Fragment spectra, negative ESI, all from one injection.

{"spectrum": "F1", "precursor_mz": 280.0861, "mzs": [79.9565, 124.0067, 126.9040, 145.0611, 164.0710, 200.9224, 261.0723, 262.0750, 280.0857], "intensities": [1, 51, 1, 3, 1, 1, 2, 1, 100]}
Formula candidates: C10H18NO6S-, score 0.32. Energy setting: 25.

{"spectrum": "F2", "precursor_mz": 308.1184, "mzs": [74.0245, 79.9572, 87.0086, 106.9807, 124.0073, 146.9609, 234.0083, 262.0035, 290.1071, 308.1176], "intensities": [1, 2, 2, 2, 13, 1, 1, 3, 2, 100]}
Neutral losses: H2O to 290.1071. By mass alone: 87.0086 C3H3O3-, 74.0245 C2H4NO2-. Formula candidates: C12H22NO6S-, score 0.42. Energy setting: 30.

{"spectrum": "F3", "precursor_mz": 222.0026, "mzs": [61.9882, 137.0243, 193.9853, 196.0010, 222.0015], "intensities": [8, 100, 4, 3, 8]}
Formula candidates: C5H8N3O3S2-, score 0.11. Energy setting: 15.

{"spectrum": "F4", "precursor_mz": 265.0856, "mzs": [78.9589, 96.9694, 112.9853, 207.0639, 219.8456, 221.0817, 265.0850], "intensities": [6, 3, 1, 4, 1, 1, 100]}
Ion C10H18O6P-, likely [M-H]- of C10H19O6P; structure open. (p = 0.90). Energy setting: 10.

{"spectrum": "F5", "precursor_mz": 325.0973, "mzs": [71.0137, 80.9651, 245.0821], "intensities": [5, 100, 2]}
Ion C12H21O8S-, likely [M-H]- of C12H22O8S; structure open. A better scan would help confirm this. (p = 0.93). Energy setting: 40.

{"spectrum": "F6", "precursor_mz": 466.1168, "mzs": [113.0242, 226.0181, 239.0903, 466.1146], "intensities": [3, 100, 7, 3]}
Formula candidates: C21H24NO9S-, score 0.21. Energy setting: 20.

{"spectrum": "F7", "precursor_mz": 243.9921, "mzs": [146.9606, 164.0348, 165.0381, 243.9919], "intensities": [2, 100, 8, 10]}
Neutral losses: SO3 to 164.0348. Ion C8H6NO6S-, likely [M-H]- of C8H7NO6S; structure open. (p = 0.81). Energy setting: 25.

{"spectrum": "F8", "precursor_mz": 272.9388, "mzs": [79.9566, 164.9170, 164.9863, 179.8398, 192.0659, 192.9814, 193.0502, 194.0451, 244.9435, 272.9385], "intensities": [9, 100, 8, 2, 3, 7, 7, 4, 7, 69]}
Reads as inorganic or metal-containing ion. (p = 0.80). Energy setting: 20.

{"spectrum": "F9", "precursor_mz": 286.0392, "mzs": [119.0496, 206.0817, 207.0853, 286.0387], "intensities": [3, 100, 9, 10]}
Neutral losses: SO3 to 206.0817. Tentative composition C11H12NO6S-. (p = 0.83). Energy setting: 25.

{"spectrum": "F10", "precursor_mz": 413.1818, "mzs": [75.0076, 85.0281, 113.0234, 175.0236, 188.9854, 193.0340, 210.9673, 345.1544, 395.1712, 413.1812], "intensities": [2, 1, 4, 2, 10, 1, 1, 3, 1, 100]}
Neutral losses: H2O to 395.1712. Peaks explained: 345.1544 C16H25O8-, 113.0234 C5H5O3-. Tentative composition C20H29O9-. (p = 0.70). Energy setting: 20.

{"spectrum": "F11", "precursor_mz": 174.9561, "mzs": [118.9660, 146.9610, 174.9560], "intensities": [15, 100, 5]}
Reads as calcium adduct ion (CaC3H3O6-). (p = 0.89). Energy setting: 20.

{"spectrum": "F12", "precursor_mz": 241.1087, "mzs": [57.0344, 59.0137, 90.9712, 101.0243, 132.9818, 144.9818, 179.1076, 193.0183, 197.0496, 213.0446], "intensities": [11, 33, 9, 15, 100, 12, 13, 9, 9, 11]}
Main product ions: 179.1076 C11H15O2-, 101.0243 C4H5O3-, 59.0137 C2H3O2-. Ion C12H17O5-, likely [M-H]- of C12H18O5; structure open. Some main peaks are unassigned, so the spectrum may be mixed. Energy setting: 40.

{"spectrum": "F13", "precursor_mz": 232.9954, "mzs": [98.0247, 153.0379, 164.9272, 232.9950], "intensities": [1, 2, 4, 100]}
Neutral losses: SO3 to 153.0379. The ion is C8H9O4S2-. A better scan would help confirm this. Energy setting: 10.

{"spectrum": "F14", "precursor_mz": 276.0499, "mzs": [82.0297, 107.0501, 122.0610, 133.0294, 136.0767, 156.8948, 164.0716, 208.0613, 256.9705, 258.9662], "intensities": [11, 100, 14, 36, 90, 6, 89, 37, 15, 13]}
By mass alone: 82.0297 C4H4NO-. Formula candidates: C13H10NO6-, score 0.32. Energy setting: 30.

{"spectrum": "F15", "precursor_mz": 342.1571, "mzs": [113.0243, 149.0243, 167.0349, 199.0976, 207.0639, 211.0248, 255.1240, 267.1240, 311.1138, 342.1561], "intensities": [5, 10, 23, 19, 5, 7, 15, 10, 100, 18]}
Neutral losses: CH5N to 311.1138. Tentative composition C16H24NO7-. (p = 0.56). Energy setting: 25.

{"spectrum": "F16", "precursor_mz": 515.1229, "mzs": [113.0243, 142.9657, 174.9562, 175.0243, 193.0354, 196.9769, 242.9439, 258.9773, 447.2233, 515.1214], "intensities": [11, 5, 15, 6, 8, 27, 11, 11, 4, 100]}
Formula candidates: C22H27O12S-, score 0.58. If right, neutral C22H28O12S, [M-H]-. If C22H27O12S-: fragments: 258.9773 C5H7O10S-, 242.9439 C4H3O10S-, 196.9769 C4H5O7S-, 193.0354 C6H9O7-, 174.9562 CH3O8S-, 113.0243 C5H5O3-. Energy setting: 25.

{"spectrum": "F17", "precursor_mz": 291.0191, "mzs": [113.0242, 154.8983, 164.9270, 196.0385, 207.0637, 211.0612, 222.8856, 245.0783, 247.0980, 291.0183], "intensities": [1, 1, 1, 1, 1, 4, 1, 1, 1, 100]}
Neutral losses: SO3 to 211.0612. Tentative composition C10H11O8S-. A better scan would help confirm this. (p = 0.89). Energy setting: 10.

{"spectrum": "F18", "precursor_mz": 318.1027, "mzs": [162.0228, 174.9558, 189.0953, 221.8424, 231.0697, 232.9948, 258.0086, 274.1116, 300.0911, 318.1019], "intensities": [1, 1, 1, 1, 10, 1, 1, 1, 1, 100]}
Neutral losses: H2O to 300.0911, CO2 to 274.1116. Formula candidates: C13H20NO6S-, score 0.37. Energy setting: 10.

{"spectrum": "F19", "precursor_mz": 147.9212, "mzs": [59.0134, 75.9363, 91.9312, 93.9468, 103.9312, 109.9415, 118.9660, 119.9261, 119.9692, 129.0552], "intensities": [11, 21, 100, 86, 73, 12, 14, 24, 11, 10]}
Reads as inorganic or metal-containing ion. (p = 0.80). Energy setting: 15.

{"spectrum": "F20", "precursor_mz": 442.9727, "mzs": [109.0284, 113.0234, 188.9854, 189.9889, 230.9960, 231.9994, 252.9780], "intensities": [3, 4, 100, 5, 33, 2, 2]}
Formula candidates: C16H11O11S2-, score 0.09. Energy setting: 25.

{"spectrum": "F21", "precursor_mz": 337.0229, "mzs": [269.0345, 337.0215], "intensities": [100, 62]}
Ion C11H13O10S-, likely [M+HCOO]- of C10H12O8S; structure open. This ion alone may not settle the call. (p = 0.82). Energy setting: 10.

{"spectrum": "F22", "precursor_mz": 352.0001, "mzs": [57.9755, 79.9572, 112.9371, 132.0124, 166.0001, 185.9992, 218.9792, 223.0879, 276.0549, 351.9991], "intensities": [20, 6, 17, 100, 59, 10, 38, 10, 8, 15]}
Formula candidates: C14H11ClN3O2S2-, score 0.15. Energy setting: 30.

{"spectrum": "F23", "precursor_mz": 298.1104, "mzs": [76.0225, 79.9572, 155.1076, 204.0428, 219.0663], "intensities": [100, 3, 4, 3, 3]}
Formula candidates: C14H20NO4S-, score 0.11. Energy setting: 40.

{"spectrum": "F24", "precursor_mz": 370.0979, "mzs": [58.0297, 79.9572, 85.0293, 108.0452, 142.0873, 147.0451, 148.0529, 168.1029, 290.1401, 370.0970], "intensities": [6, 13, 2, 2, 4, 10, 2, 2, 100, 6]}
Neutral losses: SO3 to 290.1401. Formula candidates: C16H20NO7S-, score 0.79. If C16H20NO7S-: fragment formulas: 290.1401 C16H20NO4-, 147.0451 C9H7O2-, 58.0297 C2H4NO-. Energy setting: 40.

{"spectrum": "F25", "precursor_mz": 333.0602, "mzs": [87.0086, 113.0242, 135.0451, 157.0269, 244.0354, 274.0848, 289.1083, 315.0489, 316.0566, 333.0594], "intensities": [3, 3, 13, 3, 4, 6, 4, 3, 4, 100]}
Neutral losses: H2O to 315.0489, C6H8O6 to 157.0269. By mass alone: 113.0242 C5H5O3-, 87.0086 C3H3O3-. Commonly read as 113.0242 (hexuronic acid or hexose fragment), though other structures fit. Energy setting: 20.

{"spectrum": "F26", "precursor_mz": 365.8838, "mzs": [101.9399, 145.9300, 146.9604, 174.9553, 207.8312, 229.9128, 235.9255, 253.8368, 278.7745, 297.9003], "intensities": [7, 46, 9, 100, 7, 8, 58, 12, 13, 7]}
Reads as inorganic or metal-containing ion. (p = 0.80). Energy setting: 20.

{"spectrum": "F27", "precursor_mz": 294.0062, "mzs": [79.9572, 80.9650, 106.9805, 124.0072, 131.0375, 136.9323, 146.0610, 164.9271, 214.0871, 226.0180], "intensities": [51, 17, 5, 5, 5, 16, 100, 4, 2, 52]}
Formula candidates: C12H8NO6S-, score 0.44. Energy setting: 40.

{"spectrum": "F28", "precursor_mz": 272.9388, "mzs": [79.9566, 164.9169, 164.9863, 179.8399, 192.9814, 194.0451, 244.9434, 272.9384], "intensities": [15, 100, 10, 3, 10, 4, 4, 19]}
Reads as inorganic or metal-containing ion. (p = 0.80). Energy setting: 25.

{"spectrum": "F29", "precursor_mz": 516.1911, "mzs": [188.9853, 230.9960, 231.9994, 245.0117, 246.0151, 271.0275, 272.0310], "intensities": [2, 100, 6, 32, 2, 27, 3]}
Formula candidates: C23H34NO10S-, score 0.31. Energy setting: 25.

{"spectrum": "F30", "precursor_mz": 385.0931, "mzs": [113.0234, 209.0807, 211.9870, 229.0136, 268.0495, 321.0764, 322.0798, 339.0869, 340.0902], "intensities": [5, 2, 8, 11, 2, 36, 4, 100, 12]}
Neutral losses: CH2O2 to 339.0869, CH2O2 + H2O to 321.0764. Formula candidates: C12H21N2O10S-, score 0.47. Energy setting: 25.

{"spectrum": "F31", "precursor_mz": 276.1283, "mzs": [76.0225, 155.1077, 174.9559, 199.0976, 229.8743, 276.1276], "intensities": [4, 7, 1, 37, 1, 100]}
Formula candidates: C12H22NO4S-, score 0.77. If right, neutral C12H23NO4S, [M-H]-. If C12H22NO4S-: fragments: 199.0976 C10H15O4-, 155.1077 C9H15O2-, 76.0225 C2H6NS-. Energy setting: 10.

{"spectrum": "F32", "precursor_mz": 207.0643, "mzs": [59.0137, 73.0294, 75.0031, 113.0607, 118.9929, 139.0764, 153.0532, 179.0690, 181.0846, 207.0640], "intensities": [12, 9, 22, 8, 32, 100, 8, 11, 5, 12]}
Neutral losses: CO to 179.0690. By mass alone: 73.0294 C3H5O2-, 59.0137 C2H3O2-. Energy setting: 40.

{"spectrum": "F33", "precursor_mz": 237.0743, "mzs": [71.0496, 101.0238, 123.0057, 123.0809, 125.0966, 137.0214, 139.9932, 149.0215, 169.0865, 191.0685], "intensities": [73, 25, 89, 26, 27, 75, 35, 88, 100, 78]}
Neutral losses: CH2O2 to 191.0685. Energy setting: 50.

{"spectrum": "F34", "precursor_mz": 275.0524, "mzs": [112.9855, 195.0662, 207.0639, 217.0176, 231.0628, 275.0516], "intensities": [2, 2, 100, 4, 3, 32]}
Formula candidates: C10H15N2O3S2-, score 0.08. Energy setting: 20.

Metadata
Species named by the depositors: Homo sapiens
Title: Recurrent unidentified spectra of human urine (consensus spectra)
